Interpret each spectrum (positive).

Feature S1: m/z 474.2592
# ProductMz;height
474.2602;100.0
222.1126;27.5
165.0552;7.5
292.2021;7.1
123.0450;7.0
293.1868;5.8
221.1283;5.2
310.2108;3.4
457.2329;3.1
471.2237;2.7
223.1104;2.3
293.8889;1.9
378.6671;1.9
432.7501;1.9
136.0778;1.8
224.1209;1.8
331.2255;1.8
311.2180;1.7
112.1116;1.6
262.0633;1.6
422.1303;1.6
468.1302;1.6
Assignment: Ion C25H36N3O6+, likely [M+H]+ of C25H35N3O6; structure open. (p = 0.71). Elutes at 136 s.
Fragment ions: 112.1116: C7H14N+; 123.0450: C7H7O2+; 165.0552: C9H9O3+; 221.1283: C12H17N2O2+; 222.1126: C12H16NO3+; 292.2021: C16H26N3O2+; 293.1868: C16H25N2O3+; 310.2108: C16H28N3O3+; 457.2329: C25H33N2O6+ (NH3 lost); 474.2602: precursor
Candidates for C25H35N3O6 [M+H]+, with the chance of each: Di-dihydrocaffeoyl spermidine, O=C(CCc1ccc(O)c(O)c1)NCCCCNCCCNC(=O)CCc1ccc(O)c(O)c1 21%; NCCCCN(CCCNC(=O)CCc1ccc(O)c(O)c1)C(=O)CCc1ccc(O)c(O)c1 8%; NCCCN(CCCCNC(=O)CCc1ccc(O)c(O)c1)C(=O)CCc1ccc(O)c(O)c1 6%; other 65%

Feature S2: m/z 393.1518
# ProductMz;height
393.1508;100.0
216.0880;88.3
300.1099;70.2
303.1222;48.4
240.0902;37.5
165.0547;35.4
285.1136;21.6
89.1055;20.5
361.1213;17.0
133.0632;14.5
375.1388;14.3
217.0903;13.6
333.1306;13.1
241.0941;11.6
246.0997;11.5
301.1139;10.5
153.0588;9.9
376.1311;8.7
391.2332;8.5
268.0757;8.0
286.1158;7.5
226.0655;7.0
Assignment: Ion formula probably C16H21N6O6+. (p = 0.56). Elutes at 137 s.
Fragment ions: 165.0547: C9H9O3+; 246.0997: C11H12N5O2+; 300.1099: C14H14N5O3+ (C2H7NO3 lost); 333.1306: C14H17N6O4+ (C2H4O2 lost); 375.1388: C16H19N6O5+ (H2O lost); 393.1508: precursor
Candidates for C16H20N6O6 [M+H]+, with the chance of each: COC(=O)NC(C(=O)OC)C(O)Cc1c(C)nc2n(C)c3nc[nH]c3c(=O)n12 32%; other 68%

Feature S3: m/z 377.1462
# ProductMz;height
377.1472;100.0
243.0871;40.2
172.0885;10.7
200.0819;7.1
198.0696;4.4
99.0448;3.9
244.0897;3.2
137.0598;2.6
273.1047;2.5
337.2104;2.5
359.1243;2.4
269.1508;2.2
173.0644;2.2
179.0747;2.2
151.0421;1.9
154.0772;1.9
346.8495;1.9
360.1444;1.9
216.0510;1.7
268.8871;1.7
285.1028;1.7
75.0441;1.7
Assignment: [M+H]+ of C17H20N4O6, probably Riboflavin, Cc1cc2nc3c(=O)[nH]c(=O)nc-3n(CC(O)C(O)C(O)CO)c2cc1C. (p = 0.80). Elutes at 139 s.
Fragment ions: 75.0441: C3H7O2+; 99.0448: C5H7O2+; 137.0598: C8H9O2+; 200.0819: C11H10N3O+; 216.0510: C8H10NO6+; 377.1472: precursor
Candidates for C17H20N4O6 [M+H]+, with the chance of each: Riboflavin, Cc1cc2nc3c(=O)[nH]c(=O)nc-3n(CC(O)C(O)C(O)CO)c2cc1C 80%; Cc1cc2nc3[nH]c(=O)n(CC(O)C(O)C(O)CO)c(=O)c3nc2cc1C 9%; Cc1ccc2c(nc3c(=O)[nH]c(=O)nc-3n2CC(O)C(O)C(O)CO)c1C 5%; other 6%

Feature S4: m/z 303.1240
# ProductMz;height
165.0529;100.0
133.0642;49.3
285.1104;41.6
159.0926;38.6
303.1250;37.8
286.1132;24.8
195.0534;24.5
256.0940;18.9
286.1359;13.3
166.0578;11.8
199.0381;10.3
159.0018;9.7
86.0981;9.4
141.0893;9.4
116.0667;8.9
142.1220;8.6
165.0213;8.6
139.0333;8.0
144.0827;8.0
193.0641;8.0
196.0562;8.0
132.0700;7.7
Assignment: Ion formula probably C17H19O5+. Some main peaks are unassigned, so the spectrum may be mixed. Elutes at 141 s.

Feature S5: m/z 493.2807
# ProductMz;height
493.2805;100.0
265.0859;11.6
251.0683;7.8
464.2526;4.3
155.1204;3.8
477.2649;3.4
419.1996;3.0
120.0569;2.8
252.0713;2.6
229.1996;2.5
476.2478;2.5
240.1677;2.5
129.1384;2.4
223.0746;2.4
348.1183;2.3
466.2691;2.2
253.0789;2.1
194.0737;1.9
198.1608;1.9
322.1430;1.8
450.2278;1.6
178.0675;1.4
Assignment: Tentatively O=C1C2c3cc(ccc3OC2c2ccc(O)cc2)C2CC(O)=NCCCN1CCCCNCCCN2 or a related isomer (C28H36N4O4, [M+H]+). A better scan would help confirm this. (p = 0.51). Elutes at 148 s.
Fragment ions: 129.1384: C7H17N2+; 198.1608: C10H20N3O+; 223.0746: C15H11O2+; 265.0859: C17H13O3+; 322.1430: C20H20NO3+; 419.1996: C25H27N2O4+ (C3H10N2 lost); 464.2526: C27H34N3O4+ (CH3N lost); 466.2691: C27H36N3O4+ (HCN lost); 493.2805: precursor
Candidates for C28H36N4O4 [M+H]+, with the chance of each: O=C1C2c3cc(ccc3OC2c2ccc(O)cc2)C2CC(O)=NCCCN1CCCCNCCCN2 38%; O=C1CC2NCCCNCCCCN(CCCN1)C(=O)C1c3c(cccc32)OC1c1ccc(O)cc1 11%; O=C1CC2NCCCNCCCCN(CCCN1)C(=O)C=Cc1ccc(O)c(c1)Oc1ccc2cc1 5%; other 46%

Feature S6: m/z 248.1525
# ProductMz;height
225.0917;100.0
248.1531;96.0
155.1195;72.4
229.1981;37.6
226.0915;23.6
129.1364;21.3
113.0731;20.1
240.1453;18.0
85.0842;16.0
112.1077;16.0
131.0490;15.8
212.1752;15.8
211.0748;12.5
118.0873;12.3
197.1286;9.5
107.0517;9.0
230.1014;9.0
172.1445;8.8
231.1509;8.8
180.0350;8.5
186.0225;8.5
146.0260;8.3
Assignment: Mass differences fit HCl to 212.1752. No formula scored well. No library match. Elutes at 140 s.

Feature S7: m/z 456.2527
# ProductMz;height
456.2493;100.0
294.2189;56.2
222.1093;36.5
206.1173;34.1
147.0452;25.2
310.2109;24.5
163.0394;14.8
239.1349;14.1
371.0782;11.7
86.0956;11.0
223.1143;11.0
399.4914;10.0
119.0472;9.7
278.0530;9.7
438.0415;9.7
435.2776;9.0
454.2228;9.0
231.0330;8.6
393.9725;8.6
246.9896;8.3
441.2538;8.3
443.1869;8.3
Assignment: Ion C25H34N3O5+, likely [M+H]+ of C25H33N3O5; structure open. A better scan would help confirm this. (p = 0.87). Elutes at 152 s.
Fragment ions: 86.0956: C5H12N+; 147.0452: C9H7O2+; 163.0394: C9H7O3+; 206.1173: C12H16NO2+; 222.1093: C7H16N3O5+; 294.2189: C16H28N3O2+; 310.2109: C16H28N3O3+; 456.2493: precursor
Candidates for C25H33N3O5 [M+H]+, with the chance of each: O=C(C=Cc1ccc(O)c(O)c1)NCCCCNCCCNC(=O)CCc1ccc(O)cc1 (in silico) 8%; O=C(C=Cc1ccc(O)cc1)NCCCCNCCCNC(=O)CCc1ccc(O)c(O)c1 (in silico) 7%; NCCCNCCCCN(C(=O)C=Cc1ccc(O)cc1)C(=O)CCc1ccc(O)c(O)c1 3%; other 82%

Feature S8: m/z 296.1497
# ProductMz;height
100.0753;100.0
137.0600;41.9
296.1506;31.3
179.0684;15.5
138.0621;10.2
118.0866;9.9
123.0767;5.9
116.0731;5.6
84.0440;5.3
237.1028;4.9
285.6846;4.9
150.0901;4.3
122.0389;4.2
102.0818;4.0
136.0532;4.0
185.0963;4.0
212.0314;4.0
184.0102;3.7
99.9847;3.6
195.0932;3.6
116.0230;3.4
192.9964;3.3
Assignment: Ion formula probably C15H22NO5+. A better scan would help confirm this. (p = 0.71). Elutes at 149 s.
Fragment ions: 84.0440: C4H6NO+; 100.0753: C5H10NO+; 118.0866: C5H12NO2+; 137.0600: C8H9O2+; 150.0901: C9H12NO+; 185.0963: C13H13O+; 296.1506: precursor

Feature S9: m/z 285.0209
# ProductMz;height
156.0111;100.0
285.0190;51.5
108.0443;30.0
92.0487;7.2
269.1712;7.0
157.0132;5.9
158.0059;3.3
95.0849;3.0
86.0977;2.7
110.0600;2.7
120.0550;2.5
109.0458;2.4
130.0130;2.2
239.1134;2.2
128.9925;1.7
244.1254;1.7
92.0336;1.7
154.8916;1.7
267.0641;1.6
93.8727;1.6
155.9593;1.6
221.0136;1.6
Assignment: Tentatively Sulfachloropyridazine, Nc1ccc(S(=O)(=O)Nc2ccc(Cl)nn2)cc1 or a related isomer (C10H9ClN4O2S, [M+H]+). Class: Benzene and substituted derivatives. (p = 0.57). Elutes at 152 s.
Fragment ions: 92.0487: C6H6N+; 108.0443: C6H6NO+; 156.0111: C6H6NO2S+; 285.0190: precursor
Candidates for C10H9ClN4O2S [M+H]+, with the chance of each: Sulfaclozine, Nc1ccc(S(=O)(=O)Nc2cncc(Cl)n2)cc1 9%; Sulfachloropyridazine, Nc1ccc(S(=O)(=O)Nc2ccc(Cl)nn2)cc1 6%; other 85%

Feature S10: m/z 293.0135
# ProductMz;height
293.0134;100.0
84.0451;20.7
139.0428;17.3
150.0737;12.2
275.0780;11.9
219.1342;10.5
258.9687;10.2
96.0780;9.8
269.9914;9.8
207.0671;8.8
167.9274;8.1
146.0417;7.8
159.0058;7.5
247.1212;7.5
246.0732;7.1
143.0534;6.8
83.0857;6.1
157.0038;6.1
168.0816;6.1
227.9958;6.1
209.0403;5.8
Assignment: Ion formula probably C9H10N4NaO2S2+. A better scan would help confirm this. Elutes at 135 s.

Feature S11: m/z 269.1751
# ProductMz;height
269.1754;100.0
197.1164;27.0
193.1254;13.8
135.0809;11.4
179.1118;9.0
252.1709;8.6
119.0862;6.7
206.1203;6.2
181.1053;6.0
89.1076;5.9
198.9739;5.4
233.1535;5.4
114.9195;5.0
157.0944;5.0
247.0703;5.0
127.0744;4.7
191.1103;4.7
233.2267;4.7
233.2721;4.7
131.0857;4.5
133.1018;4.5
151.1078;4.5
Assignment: The ion is C15H25O4+. Elutes at 150 s.

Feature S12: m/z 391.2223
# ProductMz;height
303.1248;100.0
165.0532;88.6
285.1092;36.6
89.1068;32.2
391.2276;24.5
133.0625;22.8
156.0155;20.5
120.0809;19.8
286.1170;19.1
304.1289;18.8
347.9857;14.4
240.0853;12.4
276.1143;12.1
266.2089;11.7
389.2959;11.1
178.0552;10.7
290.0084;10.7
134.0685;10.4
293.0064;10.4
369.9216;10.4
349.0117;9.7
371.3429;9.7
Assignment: Fragments with one fitting formula: 120.0809 C8H10N+, 89.1068 C4H13N2+. No formula scored well. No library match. Elutes at 135 s.

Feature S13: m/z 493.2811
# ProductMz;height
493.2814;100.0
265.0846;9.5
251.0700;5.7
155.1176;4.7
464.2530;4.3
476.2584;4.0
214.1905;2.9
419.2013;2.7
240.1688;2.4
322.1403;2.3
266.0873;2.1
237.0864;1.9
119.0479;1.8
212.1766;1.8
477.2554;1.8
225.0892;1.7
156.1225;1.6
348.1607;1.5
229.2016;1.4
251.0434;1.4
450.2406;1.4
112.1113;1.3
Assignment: Tentatively O=C1CC2NCCCNCCCCN(CCCN1)C(=O)C1c3c(cccc32)OC1c1ccc(O)cc1 or a related isomer (C28H36N4O4, [M+H]+). (p = 0.50). Elutes at 149 s.
Fragment ions: 112.1113: C7H14N+; 155.1176: C8H15N2O+; 212.1766: C11H22N3O+; 214.1905: C11H24N3O+; 229.2016: C11H25N4O+; 237.0864: C11H13N2O4+; 240.1688: C12H22N3O2+; 251.0700: C16H11O3+; 348.1607: C22H22NO3+; 450.2406: C26H32N3O4+ (C2H5N lost); 464.2530: C27H34N3O4+ (CH3N lost); 476.2584: C28H34N3O4+ (NH3 lost); 493.2814: precursor
Candidates for C28H36N4O4 [M+H]+, with the chance of each: O=C1C2c3cc(ccc3OC2c2ccc(O)cc2)C2CC(O)=NCCCN1CCCCNCCCN2 27%; O=C1CC2NCCCNCCCCN(CCCN1)C(=O)C=Cc1ccc(O)c(c1)Oc1ccc2cc1 15%; O=C1CC2NCCCNCCCCN(CCCN1)C(=O)C1c3c(cccc32)OC1c1ccc(O)cc1 14%; other 44%

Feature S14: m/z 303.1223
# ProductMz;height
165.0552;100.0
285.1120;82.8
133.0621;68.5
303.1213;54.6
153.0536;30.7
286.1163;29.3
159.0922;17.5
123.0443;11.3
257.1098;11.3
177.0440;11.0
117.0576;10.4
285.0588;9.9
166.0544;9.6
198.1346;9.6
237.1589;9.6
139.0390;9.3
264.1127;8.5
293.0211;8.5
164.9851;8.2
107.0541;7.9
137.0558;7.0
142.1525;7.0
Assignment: Ion C17H19O5+, likely [M+H]+ of C17H18O5; structure open. (p = 0.79). Elutes at 140 s.
Fragment ions: 123.0443: C7H7O2+; 139.0390: C7H7O3+; 153.0536: C8H9O3+; 165.0552: C9H9O3+; 285.1120: C17H17O4+ (H2O lost); 303.1213: precursor

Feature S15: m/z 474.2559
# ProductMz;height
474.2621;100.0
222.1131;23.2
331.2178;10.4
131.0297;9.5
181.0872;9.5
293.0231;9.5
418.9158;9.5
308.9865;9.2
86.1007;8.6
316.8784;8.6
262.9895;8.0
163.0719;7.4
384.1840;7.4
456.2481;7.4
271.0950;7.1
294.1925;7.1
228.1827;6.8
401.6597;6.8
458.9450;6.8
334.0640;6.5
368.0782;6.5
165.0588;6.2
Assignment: Mass differences fit C6H12O6 to 294.1925. No formula scored well. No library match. Elutes at 137 s.

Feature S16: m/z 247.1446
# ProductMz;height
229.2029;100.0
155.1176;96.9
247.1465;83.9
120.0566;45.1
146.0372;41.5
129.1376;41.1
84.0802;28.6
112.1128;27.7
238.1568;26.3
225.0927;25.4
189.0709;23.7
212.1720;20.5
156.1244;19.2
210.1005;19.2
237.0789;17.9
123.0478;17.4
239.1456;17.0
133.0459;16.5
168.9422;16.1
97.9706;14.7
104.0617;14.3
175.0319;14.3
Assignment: Fragments with one fitting formula: 129.1376 C7H17N2+, 112.1128 C7H14N+, 84.0802 C5H10N+. No formula scored well. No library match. Elutes at 149 s.

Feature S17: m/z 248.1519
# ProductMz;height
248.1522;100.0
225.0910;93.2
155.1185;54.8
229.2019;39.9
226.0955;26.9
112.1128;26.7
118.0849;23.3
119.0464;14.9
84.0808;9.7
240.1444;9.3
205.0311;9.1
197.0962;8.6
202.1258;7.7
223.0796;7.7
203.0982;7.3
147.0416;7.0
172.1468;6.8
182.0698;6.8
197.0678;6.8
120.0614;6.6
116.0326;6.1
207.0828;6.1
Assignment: Fragments with one fitting formula: 112.1128 C7H14N+, 84.0808 C5H10N+. No formula scored well. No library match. Elutes at 141 s.

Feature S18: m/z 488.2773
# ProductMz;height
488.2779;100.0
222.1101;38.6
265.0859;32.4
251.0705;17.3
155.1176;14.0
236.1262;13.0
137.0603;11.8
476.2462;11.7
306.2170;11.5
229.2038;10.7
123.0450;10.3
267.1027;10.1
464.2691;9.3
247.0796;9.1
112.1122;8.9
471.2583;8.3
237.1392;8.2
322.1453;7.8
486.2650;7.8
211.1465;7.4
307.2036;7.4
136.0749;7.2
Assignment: Ion C26H38N3O6+, likely [M+H]+ of C26H37N3O6; structure open. A better scan would help confirm this. (p = 0.80). Elutes at 150 s.
Fragment ions: 112.1122: C7H14N+; 123.0450: C7H7O2+; 136.0749: C8H10NO+; 137.0603: C8H9O2+; 155.1176: C8H15N2O+; 211.1465: C16H19+; 237.1392: C16H17N2+; 251.0705: C16H11O3+; 265.0859: C17H13O3+; 267.1027: C17H15O3+; 306.2170: C17H28N3O2+; 488.2779: precursor

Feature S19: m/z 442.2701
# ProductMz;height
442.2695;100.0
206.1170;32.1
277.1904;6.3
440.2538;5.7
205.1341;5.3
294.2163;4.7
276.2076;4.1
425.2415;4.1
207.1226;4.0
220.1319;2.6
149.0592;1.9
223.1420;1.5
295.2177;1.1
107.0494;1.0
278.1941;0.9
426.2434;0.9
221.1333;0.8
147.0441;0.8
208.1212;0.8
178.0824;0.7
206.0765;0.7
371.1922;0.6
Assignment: Ion C25H36N3O4+, likely [M+H]+ of C25H35N3O4; structure open. (p = 0.88). Elutes at 155 s.
Fragment ions: 149.0592: C9H9O2+; 205.1341: C12H17N2O+; 206.1170: C12H16NO2+; 220.1319: C13H18NO2+; 276.2076: C16H26N3O+; 277.1904: C16H25N2O2+; 294.2163: C16H28N3O2+; 425.2415: C25H33N2O4+ (NH3 lost); 442.2695: precursor
Candidates for C25H35N3O4 [M+H]+, with the chance of each: NCCCCN(CCCNC(=O)CCc1ccc(O)cc1)C(=O)CCc1ccc(O)cc1 (in silico) 11%; O=C(CCc1ccc(O)cc1)NCCCCNCCCNC(=O)CCc1ccc(O)cc1 (in silico) 5%; other 84%

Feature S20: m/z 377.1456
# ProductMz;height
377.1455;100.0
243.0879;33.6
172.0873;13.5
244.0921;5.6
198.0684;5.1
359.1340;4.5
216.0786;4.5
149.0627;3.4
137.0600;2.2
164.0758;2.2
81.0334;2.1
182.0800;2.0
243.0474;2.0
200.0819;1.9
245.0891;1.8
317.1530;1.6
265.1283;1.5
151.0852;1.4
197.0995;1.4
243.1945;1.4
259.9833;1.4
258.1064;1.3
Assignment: [M+H]+ of C17H20N4O6, probably Riboflavin, Cc1cc2nc3c(=O)[nH]c(=O)nc-3n(CC(O)C(O)C(O)CO)c2cc1C. Class: Pteridines and derivatives. (p = 0.90). Elutes at 138 s.
Fragment ions: 81.0334: C5H5O+; 137.0600: C8H9O2+; 172.0873: C10H10N3+; 200.0819: C11H10N3O+; 245.0891: C8H13N4O5+; 265.1283: C12H17N4O3+; 359.1340: C17H19N4O5+ (H2O lost); 377.1455: precursor
Candidates for C17H20N4O6 [M+H]+, with the chance of each: Riboflavin, Cc1cc2nc3c(=O)[nH]c(=O)nc-3n(CC(O)C(O)C(O)CO)c2cc1C 90%; other 10%

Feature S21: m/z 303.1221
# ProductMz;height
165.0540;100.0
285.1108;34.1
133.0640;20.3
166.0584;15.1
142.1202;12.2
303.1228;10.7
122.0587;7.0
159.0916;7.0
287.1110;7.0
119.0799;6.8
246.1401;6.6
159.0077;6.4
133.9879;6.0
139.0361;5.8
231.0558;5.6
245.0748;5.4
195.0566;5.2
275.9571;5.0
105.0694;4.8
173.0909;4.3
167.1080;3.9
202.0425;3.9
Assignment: Ion C17H19O5+, likely [M+H]+ of C17H18O5; structure open. (p = 0.78). Elutes at 139 s.
Fragment ions: 105.0694: C8H9+; 133.0640: C9H9O+; 165.0540: C9H9O3+; 285.1108: C17H17O4+ (H2O lost); 303.1228: precursor

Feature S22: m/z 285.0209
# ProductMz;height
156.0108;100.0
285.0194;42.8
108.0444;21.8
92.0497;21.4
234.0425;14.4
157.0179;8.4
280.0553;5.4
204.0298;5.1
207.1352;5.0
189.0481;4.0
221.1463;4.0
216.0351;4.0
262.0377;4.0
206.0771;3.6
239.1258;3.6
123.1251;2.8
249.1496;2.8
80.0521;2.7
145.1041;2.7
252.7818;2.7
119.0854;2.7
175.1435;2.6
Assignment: Tentatively Sulfaclozine, Nc1ccc(S(=O)(=O)Nc2cncc(Cl)n2)cc1 (C10H9ClN4O2S, [M+H]+). Class: Benzene and substituted derivatives. A better scan would help confirm this. (p = 0.54). Elutes at 153 s.
Fragment ions: 92.0497: C6H6N+; 108.0444: C6H6NO+; 156.0108: C6H6NO2S+; 157.0179: C4H5N4OS+; 189.0481: C10H9N2S+ (HClN2O2 lost); 285.0194: precursor
Candidates for C10H9ClN4O2S [M+H]+, with the chance of each: Sulfaclozine, Nc1ccc(S(=O)(=O)Nc2cncc(Cl)n2)cc1 54%; Sulfachloropyridazine, Nc1ccc(S(=O)(=O)Nc2ccc(Cl)nn2)cc1 32%; sulfachlorpyrazine, Nc1ccc(S(=O)(=O)Nc2cnc(Cl)cn2)cc1 3%; other 11%

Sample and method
Species: Homo sapiens
MS platform: impact
Time: day 2
Clinical group: healthy
Extract: ethanol-water (9:1)
Material: feces
Method: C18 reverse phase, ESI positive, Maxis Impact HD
Dataset: Malawi Legume Study
